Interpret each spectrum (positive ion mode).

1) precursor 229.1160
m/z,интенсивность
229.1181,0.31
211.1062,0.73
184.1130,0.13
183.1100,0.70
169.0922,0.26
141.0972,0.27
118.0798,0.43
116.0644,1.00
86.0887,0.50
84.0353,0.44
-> Tentative composition C5H17N4O6+. May be an in-source fragment. RT = 55 s

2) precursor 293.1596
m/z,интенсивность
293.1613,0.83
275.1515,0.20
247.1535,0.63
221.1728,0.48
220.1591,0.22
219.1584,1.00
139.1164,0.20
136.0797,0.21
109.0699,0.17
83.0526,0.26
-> Tentative composition C14H21N4O3+. A better scan would help confirm this. RT = 55 s

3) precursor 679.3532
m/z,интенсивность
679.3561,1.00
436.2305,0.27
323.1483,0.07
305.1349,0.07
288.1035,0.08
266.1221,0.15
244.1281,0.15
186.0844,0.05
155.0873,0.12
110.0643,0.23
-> Ion C29H47N10O9+, likely [M+H]+ of C29H46N10O9; structure open. Class: Polypeptides. A better scan would help confirm this. Confidence 0.82. RT = 57 s.
Chance of each structure for C29H46N10O9 [M+H]+: CC(C)CC(NC(=O)CNC(=O)C(CCC(N)=O)NC(=O)C(N)Cc1cnc[nH]1)C(=O)N1CCCC1C(=O)NC(CCC(N)=O)C(=O)O, p=0.16; CCC(C)C(NC(=O)CNC(=O)C(CCC(N)=O)NC(=O)C(N)Cc1cnc[nH]1)C(=O)N1CCCC1C(=O)NC(CCC(N)=O)C(=O)O (in silico), p=0.04; something else, p=0.80

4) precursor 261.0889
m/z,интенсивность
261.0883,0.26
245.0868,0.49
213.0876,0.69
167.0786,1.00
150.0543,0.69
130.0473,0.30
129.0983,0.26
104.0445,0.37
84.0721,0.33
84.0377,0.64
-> Tentative composition C10H17N2O4S+. Much of the strong signal is not assigned to this ion. RT = 57 s

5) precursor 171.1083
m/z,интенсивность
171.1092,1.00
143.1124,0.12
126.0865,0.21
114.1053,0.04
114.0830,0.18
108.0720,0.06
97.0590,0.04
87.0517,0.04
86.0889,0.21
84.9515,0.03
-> Precursor loses CO to 143.1124, CH3NO to 126.0865. RT = 62 s

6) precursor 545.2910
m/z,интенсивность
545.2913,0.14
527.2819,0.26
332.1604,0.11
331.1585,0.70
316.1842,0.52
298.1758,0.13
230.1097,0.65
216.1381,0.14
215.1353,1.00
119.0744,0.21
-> Ion C23H41N6O9+, likely [M+H]+ of C23H40N6O9; structure open. Class: Carboxylic acids and derivatives. Confidence 0.96. RT = 63 s.
Annotated peaks: 298.1758 = C14H24N3O4+; 527.2819 = C23H39N6O8+ (H2O lost)
Chance of each structure for C23H40N6O9 [M+H]+: CC(C)C(NC(=O)C1CCCN1C(=O)C(NC(=O)C(CCC(N)=O)NC(=O)C(N)C(C)O)C(C)O)C(=O)O (in silico), p=0.22; something else, p=0.78

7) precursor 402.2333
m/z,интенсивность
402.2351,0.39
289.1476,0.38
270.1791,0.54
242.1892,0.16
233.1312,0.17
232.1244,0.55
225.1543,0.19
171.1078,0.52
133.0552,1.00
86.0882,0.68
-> Tentative composition C17H32N5O6+. A better scan would help confirm this. RT = 63 s

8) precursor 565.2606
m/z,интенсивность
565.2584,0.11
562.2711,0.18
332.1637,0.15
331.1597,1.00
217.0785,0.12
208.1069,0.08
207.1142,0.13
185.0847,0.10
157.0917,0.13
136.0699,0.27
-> Ion C25H37N6O9+, likely [M+H]+ of C25H36N6O9; structure open. Class: Polypeptides. A better scan would help confirm this. Confidence 0.91. RT = 64 s.
Annotated peaks: 208.1069 = C10H14N3O2+; 331.1597 = C13H23N4O6+; 565.2584 = precursor
Chance of each structure for C25H36N6O9 [M+H]+: CC(N)C(=O)NC(Cc1ccc(O)cc1)C(=O)N1CCCC1C(=O)NC(CO)C(=O)NCC(=O)NC(C)C(=O)O (in silico), p=0.09; CC(NC(=O)CNC(=O)C(CO)NC(=O)C1CCCN1C(=O)C(C)NC(=O)C(N)Cc1ccc(O)cc1)C(=O)O (in silico), p=0.03; something else, p=0.88

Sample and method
Species named by the depositors: Homo sapiens
MS platform: maXis
Sample: setting: aerobic; strain: Aggregatibacter aphrophilus F0387; material: culture supernatant; medium: tryptic soy broth; method: C18 reverse phase, positive ESI, maXis Impact HD; extract: SPE, 100% methanol elution
Data set: HMP cultures full set
